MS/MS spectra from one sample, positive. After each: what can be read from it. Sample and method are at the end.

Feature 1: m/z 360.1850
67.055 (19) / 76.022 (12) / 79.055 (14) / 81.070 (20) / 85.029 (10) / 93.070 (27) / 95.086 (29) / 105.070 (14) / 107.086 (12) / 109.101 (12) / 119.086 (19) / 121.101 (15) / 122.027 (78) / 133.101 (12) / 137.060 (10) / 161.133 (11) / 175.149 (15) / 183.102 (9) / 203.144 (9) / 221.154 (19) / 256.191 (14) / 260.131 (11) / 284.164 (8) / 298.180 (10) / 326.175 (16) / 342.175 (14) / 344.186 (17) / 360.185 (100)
Best ion formula, uncertain: C17H30NO5S+. This scan alone may not settle the call. Estimated probability 0.80. Observed at 2.9 min.
Fragment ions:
- 67.055 C5H7+
- 76.022 C2H6NS+
- 79.055 C6H7+
- 81.070 C6H9+
- 85.029 C4H5O2+
- 93.070 C7H9+
- 95.086 C7H11+
- 105.070 C8H9+
- 107.086 C8H11+
- 109.101 C8H13+
- 119.086 C9H11+
- 121.101 C9H13+
- 122.027 C3H8NO2S+
- 133.101 C10H13+
- 137.060 C8H9O2+
- 161.133 C12H17+
- 175.149 C13H19+
- 183.102 C10H15O3+
- 203.144 C14H19O+
- 221.154 C14H21O2+
- 256.191 C14H26NO3+
- 260.131 C12H22NO3S+
- 284.164 C15H24O5+•
- 342.175 C17H28NO4S+ loss of H2O
- 360.185 C17H30NO5S+ (precursor)

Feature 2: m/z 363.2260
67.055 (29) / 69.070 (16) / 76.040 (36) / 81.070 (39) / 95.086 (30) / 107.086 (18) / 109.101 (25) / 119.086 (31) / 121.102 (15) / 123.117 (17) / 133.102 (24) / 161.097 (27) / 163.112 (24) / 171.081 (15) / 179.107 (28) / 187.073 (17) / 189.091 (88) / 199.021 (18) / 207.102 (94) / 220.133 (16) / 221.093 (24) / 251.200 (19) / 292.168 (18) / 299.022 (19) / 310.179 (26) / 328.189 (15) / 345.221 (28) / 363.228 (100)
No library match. Formula: undetermined. Mass differences fit H2O + NH3 to 328.189. Small ions: 163.112 C11H15O+, 133.102 C10H13+, 123.117 C9H15+, 121.102 C9H13+, 119.086 C9H11+, 109.101 C8H13+, 107.086 C8H11+, 95.086 C7H11+, 81.070 C6H9+, 76.040 C2H6NO2+, 69.070 C5H9+, 67.055 C5H7+. Observed at 2.9 min.

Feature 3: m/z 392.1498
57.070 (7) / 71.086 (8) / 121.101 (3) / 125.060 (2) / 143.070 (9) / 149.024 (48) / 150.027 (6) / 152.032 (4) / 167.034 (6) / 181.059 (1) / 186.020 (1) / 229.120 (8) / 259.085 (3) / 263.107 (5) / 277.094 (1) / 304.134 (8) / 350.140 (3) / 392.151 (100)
Likely formula C18H27NO5S ([M+Na]+, ion C18H27NNaO5S+). Likely class: Carboxylic acids and derivatives. This ion alone may not settle the call. Estimated probability 0.90. Observed at 3.1 min.
Fragment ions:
- 57.070 C4H9+
- 71.086 C5H11+
- 121.101 C9H13+
- 125.060 C7H9O2+
- 143.070 C7H11O3+
- 149.024 C8H5O3+
- 152.032 C5H7NNaO3+
- 167.034 C8H7O4+
- 229.120 C13H18NaO2+
- 263.107 C13H20NaO2S+
- 304.134 C15H23NNaO2S+ loss of C3H4O3
- 350.140 C16H25NNaO4S+ loss of C2H2O
- 392.151 C18H27NNaO5S+ (precursor)

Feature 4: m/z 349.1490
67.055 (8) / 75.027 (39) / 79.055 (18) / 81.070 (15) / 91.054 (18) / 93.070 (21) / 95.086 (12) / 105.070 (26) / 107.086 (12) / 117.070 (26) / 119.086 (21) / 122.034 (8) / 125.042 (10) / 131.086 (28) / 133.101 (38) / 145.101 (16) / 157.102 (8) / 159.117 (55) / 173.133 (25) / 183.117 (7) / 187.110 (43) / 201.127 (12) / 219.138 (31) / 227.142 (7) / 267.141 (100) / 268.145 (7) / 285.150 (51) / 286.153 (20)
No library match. Formula: undetermined. Small ions: 173.133 C13H17+, 159.117 C12H15+, 157.102 C12H13+, 145.101 C11H13+, 133.101 C10H13+, 131.086 C10H11+, 119.086 C9H11+, 117.070 C9H9+, 107.086 C8H11+, 105.070 C8H9+, 95.086 C7H11+, 93.070 C7H9+, 91.054 C7H7+, 81.070 C6H9+, 79.055 C6H7+, 67.055 C5H7+. Observed at 3.3 min.

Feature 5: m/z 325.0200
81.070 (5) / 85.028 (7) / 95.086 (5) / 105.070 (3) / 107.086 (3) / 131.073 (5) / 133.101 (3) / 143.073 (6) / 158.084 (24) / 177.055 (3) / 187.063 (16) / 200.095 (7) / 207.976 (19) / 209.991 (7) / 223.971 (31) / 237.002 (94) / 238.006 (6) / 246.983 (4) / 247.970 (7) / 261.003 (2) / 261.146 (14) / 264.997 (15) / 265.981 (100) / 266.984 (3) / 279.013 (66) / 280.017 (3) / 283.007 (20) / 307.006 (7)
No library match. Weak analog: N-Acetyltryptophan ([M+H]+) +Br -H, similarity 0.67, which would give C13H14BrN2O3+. Formula: undetermined. Small ions: 85.028 C4H5O2+. Observed at 3.3 min.

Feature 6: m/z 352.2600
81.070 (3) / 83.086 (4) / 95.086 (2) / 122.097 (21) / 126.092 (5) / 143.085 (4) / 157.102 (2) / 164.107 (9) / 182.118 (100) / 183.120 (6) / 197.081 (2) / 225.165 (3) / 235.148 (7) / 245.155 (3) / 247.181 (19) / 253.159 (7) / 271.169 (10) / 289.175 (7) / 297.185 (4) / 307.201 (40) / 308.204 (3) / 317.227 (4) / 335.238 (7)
Best ion formula, uncertain: C19H34N3O3+. Estimated probability 0.82. Observed at 3.5 min.
Fragment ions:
- 122.097 C8H12N+
- 126.092 C7H12NO+
- 164.107 C10H14NO+
- 182.118 C10H16NO2+
- 247.181 C15H23N2O+
- 307.201 C17H27N2O3+ loss of C2H7N

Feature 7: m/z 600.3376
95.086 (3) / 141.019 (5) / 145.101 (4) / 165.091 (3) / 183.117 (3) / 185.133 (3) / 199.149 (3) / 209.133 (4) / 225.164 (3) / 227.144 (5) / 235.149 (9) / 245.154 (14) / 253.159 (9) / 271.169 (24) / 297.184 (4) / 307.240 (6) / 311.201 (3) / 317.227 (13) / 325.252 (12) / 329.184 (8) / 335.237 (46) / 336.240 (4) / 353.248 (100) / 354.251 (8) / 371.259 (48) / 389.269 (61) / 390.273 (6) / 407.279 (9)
Likely formula C30H46O11 ([M+NH4]+, ion C30H50NO11+). Likely class: Steroids and steroid derivatives. Estimated probability 0.95. Observed at 3.5 min.
Fragment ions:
- 141.019 C6H5O4+
- 145.101 C11H13+
- 209.133 C16H17+
- 227.144 C16H19O+
- 235.149 C18H19+
- 245.154 C16H21O2+
- 253.159 C18H21O+
- 271.169 C18H23O2+
- 297.184 C20H25O2+
- 317.227 C24H29+
- 325.252 C23H33O+
- 371.259 C24H35O3+
- 389.269 C24H37O4+
- 407.279 C24H39O5+

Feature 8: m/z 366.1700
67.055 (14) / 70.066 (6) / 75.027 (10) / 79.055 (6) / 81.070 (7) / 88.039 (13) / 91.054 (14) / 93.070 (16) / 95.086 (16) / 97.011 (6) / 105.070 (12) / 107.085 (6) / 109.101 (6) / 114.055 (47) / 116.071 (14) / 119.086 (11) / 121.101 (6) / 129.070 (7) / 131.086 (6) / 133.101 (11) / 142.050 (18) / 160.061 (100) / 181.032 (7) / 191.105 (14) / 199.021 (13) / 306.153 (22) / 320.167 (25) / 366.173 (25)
Best ion formula, uncertain: C17H29NNaO4S+. This ion alone may not settle the call. Estimated probability 0.81. Observed at 3.6 min.
Fragment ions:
- 67.055 C5H7+
- 70.066 C4H8N+
- 75.027 C3H7S+
- 79.055 C6H7+
- 81.070 C6H9+
- 88.039 C3H6NO2+
- 91.054 C7H7+
- 93.070 C7H9+
- 95.086 C7H11+
- 97.011 C5H5S+
- 105.070 C8H9+
- 107.085 C8H11+
- 109.101 C8H13+
- 114.055 C5H8NO2+
- 116.071 C5H10NO2+
- 119.086 C9H11+
- 121.101 C9H13+
- 129.070 C10H9+
- 131.086 C10H11+
- 133.101 C10H13+
- 142.050 C6H8NO3+
- 160.061 C6H10NO4+
- 181.032 C9H9O2S+
- 191.105 C10H16NaO2+
- 306.153 C17H24NO2S+ loss of H5NaO2
- 320.167 C16H27NNaO2S+ loss of CH2O2
- 366.173 C17H29NNaO4S+ (precursor)

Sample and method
Species: Homo sapiens
Instrument: Q Exactive
Clinical group: healthy
Material: urine
Extract: methanol
Method: C18 positive ESI, Q Exactive
Study: Amerindians UrbanizationGradient
Tags: feces, urine, skin, urban
